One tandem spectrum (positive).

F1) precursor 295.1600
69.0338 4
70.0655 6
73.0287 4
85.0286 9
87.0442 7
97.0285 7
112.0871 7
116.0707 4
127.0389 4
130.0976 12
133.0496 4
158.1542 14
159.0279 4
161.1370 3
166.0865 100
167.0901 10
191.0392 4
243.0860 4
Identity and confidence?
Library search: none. No confident formula. Fragments with one fitting formula: 130.0976 C5H12N3O+, 112.0871 C5H10N3+, 87.0442 C4H7O2+, 85.0286 C4H5O2+, 70.0655 C4H8N+. RT = 20 s

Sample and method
Species: Homo sapiens
MS platform: Q Exactive
Study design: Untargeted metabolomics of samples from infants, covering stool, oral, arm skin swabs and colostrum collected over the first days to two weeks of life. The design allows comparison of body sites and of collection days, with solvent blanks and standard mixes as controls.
Sample: extract: ethanol-water (9:1); method: C18 reverse phase, positive ESI, Q Exactive; material: oral cavity swab; time: day 7
Tags: SEED, untargeted metabolomics, fecal
